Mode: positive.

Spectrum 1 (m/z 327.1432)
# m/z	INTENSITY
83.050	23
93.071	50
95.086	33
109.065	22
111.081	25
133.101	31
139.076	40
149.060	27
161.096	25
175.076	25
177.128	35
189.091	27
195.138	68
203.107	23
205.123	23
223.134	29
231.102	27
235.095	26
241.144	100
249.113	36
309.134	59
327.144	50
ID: Best ion formula, uncertain: C16H23O7+. (p = 0.84). Elutes at 3.8 min.
Annotated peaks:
  327.144 C16H23O7+ precursor
  309.134 C16H21O6+ (H2O lost)
  249.113 C14H17O4+ (C2H6O3 lost)
  241.144 C13H21O4+ (C3H2O3 lost)
  231.102 C14H15O3+ (C2H8O4 lost)
  223.134 C13H19O3+ (C3H4O4 lost)
  205.123 C13H17O2+ (C3H6O5 lost)
  203.107 C13H15O2+ (C3H8O5 lost)
  195.138 C12H19O2+ (C4H4O5 lost)
  189.091 C12H13O2+ (C4H10O5 lost)
  177.128 C12H17O+ (C4H6O6 lost)
  175.076 C11H11O2+ (C5H12O5 lost)
  161.096 C11H13O+ (C5H10O6 lost)
  149.060 C9H9O2+ (C7H14O5 lost)
  139.076 C8H11O2+ (C8H12O5 lost)
  133.101 C10H13+ (C6H10O7 lost)
  111.081 C7H11O+
  109.065 C7H9O+
  95.086 C7H11+
  93.071 C7H9+
  83.050 C5H7O+

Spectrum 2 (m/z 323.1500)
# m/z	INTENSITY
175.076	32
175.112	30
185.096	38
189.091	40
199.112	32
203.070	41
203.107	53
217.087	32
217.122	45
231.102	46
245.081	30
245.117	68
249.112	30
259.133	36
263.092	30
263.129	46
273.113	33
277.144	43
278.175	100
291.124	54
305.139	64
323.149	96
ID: C17H23O6+; most likely C17H22O6 as [M+H]+. No structure assigned. (p = 0.87). Elutes at 3.9 min.
Annotated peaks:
  323.149 C17H23O6+ precursor
  305.139 C17H21O5+ (H2O lost)
  291.124 C16H19O5+ (CH4O lost)
  277.144 C16H21O4+ (CH2O2 lost)
  273.113 C16H17O4+ (CH6O2 lost)
  263.129 C15H19O4+ (C2H4O2 lost)
  263.092 C14H15O5+ (C3H8O lost)
  259.133 C16H19O3+ (CH2O2 + H2O lost)
  245.117 C15H17O3+ (C2H6O3 lost)
  245.081 C14H13O4+ (C3H10O2 lost)
  231.102 C14H15O3+ (C3H8O3 lost)
  217.122 C14H17O2+ (C3H6O4 lost)
  217.087 C13H13O3+ (C4H10O3 lost)
  203.107 C13H15O2+ (C4H8O4 lost)
  203.070 C12H11O3+ (C5H12O3 lost)
  199.112 C14H15O+ (C3H8O5 lost)
  189.091 C12H13O2+ (C5H10O4 lost)
  185.096 C13H13O+ (C4H10O5 lost)
  175.112 C12H15O+ (C5H8O5 lost)
  175.076 C11H11O2+ (C6H12O4 lost)

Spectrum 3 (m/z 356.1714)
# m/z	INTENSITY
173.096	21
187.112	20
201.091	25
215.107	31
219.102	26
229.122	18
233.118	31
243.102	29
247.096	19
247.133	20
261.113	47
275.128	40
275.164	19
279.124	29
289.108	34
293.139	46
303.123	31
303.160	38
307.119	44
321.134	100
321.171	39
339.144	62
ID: Probably not a sample metabolite as such: calcium adduct ion, CaC13H32O8+. (p = 0.91). Elutes at 3.8 min.

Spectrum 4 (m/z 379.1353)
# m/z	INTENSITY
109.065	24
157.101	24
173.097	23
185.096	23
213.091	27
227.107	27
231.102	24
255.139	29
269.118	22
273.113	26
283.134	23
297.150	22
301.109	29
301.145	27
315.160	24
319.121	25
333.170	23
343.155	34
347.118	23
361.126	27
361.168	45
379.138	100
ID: C17H24NaO8+; most likely C17H24O8 as [M+Na]+. No structure assigned. A better scan would help confirm this. (p = 0.92). Elutes at 3.8 min.
Annotated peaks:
  379.138 C17H24NaO8+ precursor
  361.126 C17H22NaO7+ (H2O lost)
  301.109 C17H17O5+ (H7NaO3 lost)
  273.113 C16H17O4+ (CH7NaO4 lost)
  231.102 C14H15O3+ (C3H9NaO5 lost)
  227.107 C15H15O2+ (C2H9NaO6 lost)
  213.091 C14H13O2+ (C3H11NaO6 lost)
  185.096 C13H13O+ (C4H11NaO7 lost)
  173.097 C12H13O+
  157.101 C12H13+
  109.065 C7H9O+

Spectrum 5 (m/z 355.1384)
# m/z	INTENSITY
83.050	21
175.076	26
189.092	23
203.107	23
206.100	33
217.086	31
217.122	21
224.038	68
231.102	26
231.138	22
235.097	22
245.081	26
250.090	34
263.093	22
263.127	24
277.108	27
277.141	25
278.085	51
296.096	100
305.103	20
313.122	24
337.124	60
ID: Probably not a sample metabolite as such: calcium adduct ion, CaC15H27N2O3S+. (p = 0.61). Elutes at 3.9 min.

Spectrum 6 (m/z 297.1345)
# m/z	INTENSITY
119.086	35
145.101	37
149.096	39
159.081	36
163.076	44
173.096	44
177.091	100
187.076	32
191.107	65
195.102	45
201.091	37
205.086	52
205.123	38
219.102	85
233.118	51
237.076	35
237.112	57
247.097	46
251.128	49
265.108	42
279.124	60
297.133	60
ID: C15H21O6+; most likely C15H20O6 as [M+H]+. No structure assigned. (p = 0.81). Elutes at 3.8 min.
Annotated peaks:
  297.133 C15H21O6+ precursor
  279.124 C15H19O5+ (H2O lost)
  265.108 C14H17O5+ (CH4O lost)
  251.128 C14H19O4+ (CH2O2 lost)
  247.097 C14H15O4+ (CH6O2 lost)
  237.076 C12H13O5+ (C3H8O lost)
  233.118 C14H17O3+ (CH2O2 + H2O lost)
  219.102 C13H15O3+ (C2H6O3 lost)
  205.123 C13H17O2+ (C2H4O4 lost)
  205.086 C12H13O3+ (C3H8O3 lost)
  201.091 C13H13O2+ (C2H8O4 lost)
  195.102 C11H15O3+ (C4H6O3 lost)
  191.107 C12H15O2+ (C3H6O4 lost)
  187.076 C12H11O2+ (C3H10O4 lost)
  177.091 C11H13O2+ (C4H8O4 lost)
  173.096 C12H13O+ (C3H8O5 lost)
  163.076 C10H11O2+ (C5H10O4 lost)
  159.081 C11H11O+ (C4H10O5 lost)
  149.096 C10H13O+ (C5H8O5 lost)
  145.101 C11H13+ (C4H8O6 lost)
  119.086 C9H11+ (C6H10O6 lost)

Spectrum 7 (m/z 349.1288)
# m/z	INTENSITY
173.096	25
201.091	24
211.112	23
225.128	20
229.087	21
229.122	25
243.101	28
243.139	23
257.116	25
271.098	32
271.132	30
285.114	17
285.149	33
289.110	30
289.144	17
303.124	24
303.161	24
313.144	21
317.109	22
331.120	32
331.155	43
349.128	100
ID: Ion formula C18H21O7+; adduct and structure open. This ion alone may not settle the call. (p = 0.94). Elutes at 3.8 min.
Annotated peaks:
  349.128 C18H21O7+ precursor
  331.120 C18H19O6+ (H2O lost)
  303.124 C17H19O5+ (CH2O2 lost)
  289.110 C16H17O5+ (C2H4O2 lost)
  285.114 C17H17O4+ (CH2O2 + H2O lost)
  271.098 C16H15O4+ (C2H6O3 lost)
  243.139 C16H19O2+ (C2H2O5 lost)
  229.087 C14H13O3+ (C4H8O4 lost)
  225.128 C16H17O+ (C2H4O6 lost)
  211.112 C15H15O+ (C3H6O6 lost)
  201.091 C13H13O2+ (C5H8O5 lost)
  173.096 C12H13O+ (C6H8O6 lost)

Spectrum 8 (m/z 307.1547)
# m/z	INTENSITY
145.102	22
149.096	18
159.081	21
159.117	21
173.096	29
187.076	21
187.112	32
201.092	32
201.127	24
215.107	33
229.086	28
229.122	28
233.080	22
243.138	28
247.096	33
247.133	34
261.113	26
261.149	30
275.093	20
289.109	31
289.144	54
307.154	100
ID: Tentatively Tenulin, CC1CC2OC(=O)C3(C)C2C(OC3(C)O)C2(C)C(=O)C=CC12 (C17H22O5, [M+H]+). (p = 0.51). Elutes at 3.9 min.
Annotated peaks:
  307.154 C17H23O5+ precursor
  289.144 C17H21O4+ (H2O lost)
  261.149 C16H21O3+ (CH2O2 lost)
  261.113 C15H17O4+ (C2H6O lost)
  243.138 C16H19O2+ (CH2O2 + H2O lost)
  229.086 C14H13O3+ (C3H10O2 lost)
  215.107 C14H15O2+ (C3H8O3 lost)
  201.127 C14H17O+ (C3H6O4 lost)
  201.092 C13H13O2+ (C4H10O3 lost)
  187.112 C13H15O+ (C4H8O4 lost)
  187.076 C12H11O2+ (C5H12O3 lost)
  173.096 C12H13O+ (C5H10O4 lost)
  159.117 C12H15+ (C5H8O5 lost)
  159.081 C11H11O+ (C6H12O4 lost)
  149.096 C10H13O+ (C7H10O4 lost)
  145.102 C11H13+ (C6H10O5 lost)
Possible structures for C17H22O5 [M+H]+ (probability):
  51% Tenulin, CC1CC2OC(=O)C3(C)C2C(OC3(C)O)C2(C)C(=O)C=CC12
  5% CC1CCC23C4C(=O)OC2(C1)OC1OC(=O)C4C1(C)C3(C)C
  4% 9alpha-Acetoxyparthenolide, C=C1C(=O)OC2C1CC(OC(C)=O)C(C)=CCCC1(C)OC21
  4% CC1CCC2C(=C3CC3)C(=O)OC3OC4(C)CCC1C32OO4
  36% something else

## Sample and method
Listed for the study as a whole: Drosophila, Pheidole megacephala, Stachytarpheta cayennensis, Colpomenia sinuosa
Mass spectrometer: Q Exactive
Latitude and longitude as deposited: 21.63 N, 158.05 W
Material: seawater dissolved organic matter
Extract: methanol (100%)
Method: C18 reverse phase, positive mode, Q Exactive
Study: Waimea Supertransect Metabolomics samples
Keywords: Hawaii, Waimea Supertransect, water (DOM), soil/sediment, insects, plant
